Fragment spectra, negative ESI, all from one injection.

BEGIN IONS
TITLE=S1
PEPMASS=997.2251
151.0026 4
178.9978 2
227.0349 2
243.0294 6 C13H7O5-
255.0294 19
271.0245 39
272.0291 3
300.0271 88 C15H8O7-•
301.0341 19
433.0769 100 C20H17O11-
434.0803 7
END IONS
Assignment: Ion C46H45O25-, likely [M+CH3COO]- of C44H42O23; structure open. Energy setting: 27.5.

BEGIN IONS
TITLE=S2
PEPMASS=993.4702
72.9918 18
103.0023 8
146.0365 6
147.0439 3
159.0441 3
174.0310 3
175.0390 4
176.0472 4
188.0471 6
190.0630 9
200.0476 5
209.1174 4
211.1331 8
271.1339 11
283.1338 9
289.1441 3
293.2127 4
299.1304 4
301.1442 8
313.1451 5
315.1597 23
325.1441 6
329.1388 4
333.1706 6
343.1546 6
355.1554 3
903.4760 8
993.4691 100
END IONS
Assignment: No confident formula. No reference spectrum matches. Energy setting: 27.5.

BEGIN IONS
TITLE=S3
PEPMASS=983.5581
71.0125 47
85.0283 12
87.0074 10
89.0231 41
96.9588 30
97.0282 8
101.0231 35
111.0802 8
113.0232 19
119.0337 12
125.0232 15
153.0911 17 C9H13O2-
171.1016 34
179.0554 15 C6H11O6-
195.1386 15 C12H19O2-
197.1181 8 C11H17O3-
209.1175 62 C12H17O3-
277.2170 65 C18H29O2-
289.1804 15 C18H25O3-
291.1964 85 C18H27O3-
293.2121 100 C18H29O3-
307.1912 86 C18H27O4-
325.2017 60 C18H29O5-
397.1346 66 C15H25O12-
415.1455 24 C15H27O13-
687.3227 15 C33H51O15-
705.3329 23 C33H53O16-
965.5479 21 C51H81O17- (loss of H2O)
END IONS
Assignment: Ion formula probably C51H83O18-. Energy setting: 27.5.

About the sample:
Study organism: Cheniella glauca
Instrument: Q Exactive
Title: Reference metabolome of Cheniella glauca, several tissues, redundant spectra removed
